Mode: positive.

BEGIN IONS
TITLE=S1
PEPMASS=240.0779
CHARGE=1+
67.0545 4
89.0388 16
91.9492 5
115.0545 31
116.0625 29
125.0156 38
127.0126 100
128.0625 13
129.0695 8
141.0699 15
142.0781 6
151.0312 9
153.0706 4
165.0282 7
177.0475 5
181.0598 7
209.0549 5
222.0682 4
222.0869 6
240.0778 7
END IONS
The ion is C12H15ClNO2+. RT 6.9 min. Energy setting: 53.
Assigned peaks: 240.0778 precursor; 222.0682 C12H13ClNO+ (H2O lost); 177.0475 C11H10Cl+ (CH5NO2 lost); 153.0706 C12H9+ (H6ClNO2 lost); 151.0312 C9H8Cl+ (C3H7NO2 lost); 141.0699 C11H9+ (CH6ClNO2 lost); 129.0695 C10H9+ (C2H6ClNO2 lost); 128.0625 C10H8+•; 125.0156 C7H6Cl+ (C5H9NO2 lost); 116.0625 C9H8+•; 115.0545 C9H7+ (C3H8ClNO2 lost); 89.0388 C7H5+ (C5H10ClNO2 lost); 67.0545 C5H7+ (C7H8ClNO2 lost)

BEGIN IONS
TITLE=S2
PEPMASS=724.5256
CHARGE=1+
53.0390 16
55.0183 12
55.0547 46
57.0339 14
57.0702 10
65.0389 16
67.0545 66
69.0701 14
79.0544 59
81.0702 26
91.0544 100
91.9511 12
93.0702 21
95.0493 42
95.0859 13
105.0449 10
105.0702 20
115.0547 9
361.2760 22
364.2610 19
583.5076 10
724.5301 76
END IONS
Likely formula C41H74NO7P ([M+H]+, ion C41H75NO7P+). RT 6.9 min. Energy setting: 53.
Assigned peaks: 724.5301 precursor; 364.2610 C18H39NO4P+; 115.0547 C9H7+; 105.0702 C8H9+; 95.0859 C7H11+; 95.0493 C6H7O+; 93.0702 C7H9+; 91.0544 C7H7+; 81.0702 C6H9+; 79.0544 C6H7+; 69.0701 C5H9+; 67.0545 C5H7+; 65.0389 C5H5+; 57.0702 C4H9+; 57.0339 C3H5O+; 55.0547 C4H7+; 55.0183 C3H3O+; 53.0390 C4H5+

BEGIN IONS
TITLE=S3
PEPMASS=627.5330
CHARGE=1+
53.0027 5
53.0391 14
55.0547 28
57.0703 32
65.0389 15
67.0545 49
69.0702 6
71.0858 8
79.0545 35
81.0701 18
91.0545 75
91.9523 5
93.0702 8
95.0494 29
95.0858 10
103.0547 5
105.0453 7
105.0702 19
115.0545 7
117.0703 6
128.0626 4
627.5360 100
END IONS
Ion formula probably C41H71O4+. This spectrum alone may not be enough to confirm it. RT 6.9 min. Energy setting: 53.
Assigned peaks: 627.5360 precursor; 117.0703 C9H9+; 115.0545 C9H7+; 105.0702 C8H9+; 103.0547 C8H7+; 95.0858 C7H11+; 95.0494 C6H7O+; 93.0702 C7H9+; 91.0545 C7H7+; 81.0701 C6H9+; 79.0545 C6H7+; 71.0858 C5H11+; 69.0702 C5H9+; 67.0545 C5H7+; 65.0389 C5H5+; 57.0703 C4H9+; 55.0547 C4H7+; 53.0391 C4H5+; 53.0027 C3HO+

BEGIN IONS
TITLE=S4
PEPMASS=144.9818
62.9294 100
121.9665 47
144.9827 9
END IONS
Likely inorganic or metal-containing ion. RT 6.9 min. Energy setting: 53.

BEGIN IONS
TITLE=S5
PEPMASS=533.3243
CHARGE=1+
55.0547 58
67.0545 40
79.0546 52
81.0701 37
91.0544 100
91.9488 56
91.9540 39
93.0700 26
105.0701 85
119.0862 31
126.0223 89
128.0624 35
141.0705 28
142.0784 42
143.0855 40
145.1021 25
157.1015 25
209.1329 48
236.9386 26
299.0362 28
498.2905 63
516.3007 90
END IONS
[M+NH4]+ of C26H45NO7S; probably Taurocholic acid, CC(CCC(=O)NCCS(=O)(=O)O)C1CCC2C3C(O)CC4CC(O)CCC4(C)C3CC(O)C12C or a near isomer. RT 6.9 min. Energy setting: 53.
Assigned peaks: 516.3007 C26H46NO7S+ (NH3 lost); 498.2905 C26H44NO6S+ (H2O + NH3 lost); 157.1015 C12H13+; 145.1021 C11H13+; 143.0855 C11H11+; 142.0784 C11H10+•; 141.0705 C11H9+; 128.0624 C10H8+•; 126.0223 C2H8NO3S+; 119.0862 C9H11+; 105.0701 C8H9+; 93.0700 C7H9+; 91.0544 C7H7+; 81.0701 C6H9+; 79.0546 C6H7+; 67.0545 C5H7+; 55.0547 C4H7+
Ranked candidates for C26H45NO7S [M+NH4]+: 6% CC(CCC(=O)O)C1CCC2C3C(O)CC4CC(NCCS(=O)(=O)O)CCC4(C)C3CC(O)C12C; 4% Taurocholic acid, CC(CCC(=O)NCCS(=O)(=O)O)C1CCC2C3C(O)CC4CC(O)CCC4(C)C3CC(O)C12C; 3% taurohyocholic acid, CC(CCC(=O)NCCS(=O)(=O)O)C1CCC2C3C(O)C(O)C4CC(O)CCC4(C)C3CCC12C; 87% something else

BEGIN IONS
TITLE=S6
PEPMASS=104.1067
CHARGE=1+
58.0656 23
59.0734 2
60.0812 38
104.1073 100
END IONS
[M]+ of C5H14NO; a weak lead is Choline, C[N+](C)(C)CCO or something close to it. RT 7.0 min. Energy setting: 53.
Assigned peaks: 104.1073 precursor; 60.0812 C3H10N+ (C2H4O lost); 58.0656 C3H8N+ (C2H6O lost)
Ranked candidates for C5H14NO [M]+: 47% Choline, C[N+](C)(C)CCO; 53% something else

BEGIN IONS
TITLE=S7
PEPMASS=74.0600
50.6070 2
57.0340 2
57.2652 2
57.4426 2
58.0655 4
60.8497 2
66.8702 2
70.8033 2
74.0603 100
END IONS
The ion is C3H8NO+. This scan alone may not settle the call. RT 7.0 min. Energy setting: 53.

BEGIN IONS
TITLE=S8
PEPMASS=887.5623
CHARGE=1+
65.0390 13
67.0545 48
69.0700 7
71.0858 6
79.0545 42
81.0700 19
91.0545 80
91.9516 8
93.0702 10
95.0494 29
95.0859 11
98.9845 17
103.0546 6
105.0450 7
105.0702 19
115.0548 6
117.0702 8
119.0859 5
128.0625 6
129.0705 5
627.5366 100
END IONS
A weak lead: PI 38:4, C47H83O13P, [M+H]+. RT 7.0 min. Energy setting: 53.
Assigned peaks: 627.5366 C41H71O4+; 129.0705 C10H9+; 119.0859 C9H11+; 117.0702 C9H9+; 115.0548 C9H7+; 105.0702 C8H9+; 103.0546 C8H7+; 98.9845 H4O4P+; 95.0859 C7H11+; 95.0494 C6H7O+; 93.0702 C7H9+; 91.0545 C7H7+; 81.0700 C6H9+; 79.0545 C6H7+; 71.0858 C5H11+; 69.0700 C5H9+; 67.0545 C5H7+; 65.0390 C5H5+

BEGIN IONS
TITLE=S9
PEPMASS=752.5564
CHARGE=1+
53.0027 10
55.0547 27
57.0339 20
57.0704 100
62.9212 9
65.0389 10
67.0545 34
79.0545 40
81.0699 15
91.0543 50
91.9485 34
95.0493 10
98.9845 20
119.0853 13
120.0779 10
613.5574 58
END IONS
The ion is C43H79NO7P+. Likely class: Glycerophospholipids. This scan alone may not settle the call. RT 7.0 min. Energy setting: 53.
Assigned peaks: 613.5574 C41H73O3+ (C2H6NO4P lost); 119.0853 C9H11+; 98.9845 H4O4P+; 95.0493 C6H7O+; 91.0543 C7H7+; 81.0699 C6H9+; 79.0545 C6H7+; 67.0545 C5H7+; 65.0389 C5H5+; 57.0704 C4H9+; 57.0339 C3H5O+; 55.0547 C4H7+; 53.0027 C3HO+

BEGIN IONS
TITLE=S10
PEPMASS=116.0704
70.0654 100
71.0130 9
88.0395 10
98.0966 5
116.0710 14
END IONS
Likely formula C5H9NO2 ([M+H]+, ion C5H10NO2+). RT 7.0 min. Energy setting: 53.
Assigned peaks: 116.0710 precursor; 88.0395 C3H6NO2+ (C2H4 lost); 71.0130 C3H3O2+ (C2H7N lost); 70.0654 C4H8N+ (CH2O2 lost)
Ranked candidates for C5H9NO2 [M+H]+: 41% Proline, O=C(O)C1CCCN1; 59% something else

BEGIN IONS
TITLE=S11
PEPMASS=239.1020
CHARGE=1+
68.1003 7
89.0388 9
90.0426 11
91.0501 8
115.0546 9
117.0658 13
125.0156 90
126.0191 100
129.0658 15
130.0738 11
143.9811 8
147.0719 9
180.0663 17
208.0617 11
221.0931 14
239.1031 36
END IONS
The ion is C13H17ClNO+. The selected precursor is its M+1 isotope peak. RT 7.0 min. Energy setting: 53.

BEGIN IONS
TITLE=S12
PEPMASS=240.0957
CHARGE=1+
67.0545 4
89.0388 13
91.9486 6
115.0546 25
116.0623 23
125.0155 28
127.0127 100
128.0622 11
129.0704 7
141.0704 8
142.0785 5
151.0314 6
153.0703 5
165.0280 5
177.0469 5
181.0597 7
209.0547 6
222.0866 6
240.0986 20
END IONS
The ion is C13H17ClNO+. Likely class: Benzene and substituted derivatives. The selected precursor is its M+2 isotope peak. RT 7.1 min. Energy setting: 53.

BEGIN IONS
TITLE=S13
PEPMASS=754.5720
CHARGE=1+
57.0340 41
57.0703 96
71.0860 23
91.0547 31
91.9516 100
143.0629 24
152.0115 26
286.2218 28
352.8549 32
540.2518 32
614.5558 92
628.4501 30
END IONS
Unknown. RT 7.1 min. Energy setting: 53.

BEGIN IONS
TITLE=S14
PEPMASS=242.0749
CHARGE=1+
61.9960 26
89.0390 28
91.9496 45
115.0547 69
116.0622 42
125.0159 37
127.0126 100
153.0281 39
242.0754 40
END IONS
The ion is C12H15ClNO2+. The selected precursor is its M+2 isotope peak. RT 7.1 min. Energy setting: 53.

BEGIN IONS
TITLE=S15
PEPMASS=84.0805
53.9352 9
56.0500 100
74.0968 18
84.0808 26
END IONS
Likely formula C5H9N ([M+H]+, ion C5H10N+). The spectrum may be mixed. RT 7.1 min. Energy setting: 53.
Assigned peaks: 84.0808 precursor; 56.0500 C3H6N+ (C2H4 lost)
Ranked candidates for C5H9N [M+H]+: 6% 1-methyl-1-azaspiro[2.2]pentane, CN1CC12CC2; 5% 2-Methylbutyronitrile, CCC(C)C#N; 89% something else

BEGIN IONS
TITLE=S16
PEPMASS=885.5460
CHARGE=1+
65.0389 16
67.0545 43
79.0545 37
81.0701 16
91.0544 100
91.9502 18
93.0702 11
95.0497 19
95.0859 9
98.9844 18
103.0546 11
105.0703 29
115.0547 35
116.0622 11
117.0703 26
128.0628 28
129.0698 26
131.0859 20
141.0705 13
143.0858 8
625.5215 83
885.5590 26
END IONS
Probably PI 36:2, C45H83O13P, as [M+Na]+. This ion alone may not settle the call. RT 7.1 min. Energy setting: 53.
Assigned peaks: 885.5590 precursor; 625.5215 C41H69O4+; 143.0858 C11H11+; 141.0705 C11H9+; 131.0859 C10H11+; 129.0698 C10H9+; 128.0628 C10H8+•; 117.0703 C9H9+; 116.0622 C9H8+•; 115.0547 C9H7+; 105.0703 C8H9+; 103.0546 C8H7+; 95.0859 C7H11+; 95.0497 C6H7O+; 93.0702 C7H9+; 91.0544 C7H7+; 81.0701 C6H9+; 79.0545 C6H7+; 67.0545 C5H7+; 65.0389 C5H5+

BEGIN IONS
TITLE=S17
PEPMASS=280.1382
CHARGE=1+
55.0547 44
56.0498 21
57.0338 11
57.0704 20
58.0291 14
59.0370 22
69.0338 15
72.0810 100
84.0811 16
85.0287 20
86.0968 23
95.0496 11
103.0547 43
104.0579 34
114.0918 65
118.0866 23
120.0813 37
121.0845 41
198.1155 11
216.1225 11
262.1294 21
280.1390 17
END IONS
Likely formula C11H21NO7 ([M+H]+, ion C11H22NO7+). RT 7.2 min. Energy setting: 53.
Assigned peaks: 280.1390 precursor; 262.1294 C11H20NO6+ (H2O lost); 120.0813 C8H10N+ (C3H12O7 lost); 118.0866 C5H12NO2+ (C6H10O5 lost); 114.0918 C6H12NO+ (C5H10O6 lost); 103.0547 C8H7+ (C3H15NO7 lost); 95.0496 C6H7O+ (C5H15NO6 lost); 86.0968 C5H12N+ (C6H10O7 lost); 85.0287 C4H5O2+ (C7H17NO5 lost); 84.0811 C5H10N+ (C6H12O7 lost); 72.0810 C4H10N+; 69.0338 C4H5O+; 58.0291 C2H4NO+; 57.0704 C4H9+; 57.0338 C3H5O+; 56.0498 C3H6N+; 55.0547 C4H7+
Ranked candidates for C11H21NO7 [M+H]+: 15% CC(C)C(NC1OC(CO)C(O)C(O)C1O)C(=O)O; 12% CC(C)C(NC(C=O)C(O)C(O)C(O)CO)C(=O)O; 4% Fructosyl valine, CC(C)C(NC1(CO)OC(CO)C(O)C1O)C(=O)O; 3% CC(C)C(N)C(=O)OC(C=O)C(O)C(O)C(O)CO; 66% something else

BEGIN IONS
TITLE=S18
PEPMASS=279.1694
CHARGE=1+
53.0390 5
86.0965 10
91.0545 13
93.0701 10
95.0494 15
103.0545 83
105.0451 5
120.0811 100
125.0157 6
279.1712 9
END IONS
[M+H]+ of C15H22N2O3; a weak lead is 2-[[(2S)-2-amino-3-phenylpropanoyl]amino]hexanoic acid, CCCCC(NC(=O)C(N)Cc1ccccc1)C(=O)O or something close to it. RT 7.2 min. Energy setting: 53.
Assigned peaks: 279.1712 precursor; 120.0811 C8H10N+ (C7H13NO3 lost); 105.0451 C6H5N2+ (C9H18O3 lost); 103.0545 C8H7+ (C7H16N2O3 lost); 95.0494 C6H7O+ (C9H16N2O2 lost); 93.0701 C7H9+ (C8H14N2O3 lost); 91.0545 C7H7+ (C8H16N2O3 lost); 86.0965 C5H12N+ (C10H11NO3 lost); 53.0390 C4H5+

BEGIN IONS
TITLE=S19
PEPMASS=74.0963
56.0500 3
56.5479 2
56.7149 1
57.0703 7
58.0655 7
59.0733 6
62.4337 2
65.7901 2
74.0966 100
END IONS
The ion is C4H12N+. The spectrum may be mixed. RT 7.2 min. Energy setting: 53.
Assigned peaks: 74.0966 precursor; 58.0655 C3H8N+ (CH4 lost); 57.0703 C4H9+ (NH3 lost)
Ranked candidates: 30% Tetramethylammonium, C[N+](C)(C)C as [M]+; 9% N,N-Dimethylethylamine, CCN(C)C as [M+H]+; 61% something else

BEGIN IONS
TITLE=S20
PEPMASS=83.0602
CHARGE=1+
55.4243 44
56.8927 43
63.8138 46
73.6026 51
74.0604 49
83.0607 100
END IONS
The ion is C4H7N2+. This scan alone may not settle the call. Much of the strong signal is not assigned to this ion. RT 7.2 min. Energy setting: 53.

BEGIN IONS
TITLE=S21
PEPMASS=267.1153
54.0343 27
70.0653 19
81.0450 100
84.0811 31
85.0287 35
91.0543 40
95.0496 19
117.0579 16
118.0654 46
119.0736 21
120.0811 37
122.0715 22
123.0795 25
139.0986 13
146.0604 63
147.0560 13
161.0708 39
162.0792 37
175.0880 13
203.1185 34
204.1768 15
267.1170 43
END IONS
Candidate ion formulas, none certain: C13H19N2O2S+ (score 0.66, explains 79%). Top candidate: [M+H]+ of C13H18N2O2S. Assuming C13H19N2O2S+: assigned ions: 203.1185 C12H15N2O+, 175.0880 C10H11N2O+, 161.0708 C9H9N2O+, 147.0560 C8H7N2O+, 146.0604 C9H8NO+, 120.0811 C8H10N+, 118.0654 C8H8N+, 95.0496 C6H7O+, 91.0543 C7H7+, 85.0287 C4H5O2+, 84.0811 C5H10N+, 81.0450 C4H5N2+, 70.0653 C4H8N+, 54.0343 C3H4N+. RT 7.2 min. Energy setting: 53.

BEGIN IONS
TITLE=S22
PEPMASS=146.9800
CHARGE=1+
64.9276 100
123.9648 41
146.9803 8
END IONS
Likely inorganic or metal-containing ion. RT 7.3 min. Energy setting: 53.

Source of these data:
Organism or sample type: Rattus norvegicus
Mass spectrometer: Thermo Q Exactive Orbitrap
Preparation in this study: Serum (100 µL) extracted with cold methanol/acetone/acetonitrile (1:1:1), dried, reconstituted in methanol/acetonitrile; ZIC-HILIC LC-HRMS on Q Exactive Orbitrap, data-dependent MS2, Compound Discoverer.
Treatment: fluoxetine
Material: serum
Time: 3 weeks treatment
Dose: 15 mg/kg/day
Health: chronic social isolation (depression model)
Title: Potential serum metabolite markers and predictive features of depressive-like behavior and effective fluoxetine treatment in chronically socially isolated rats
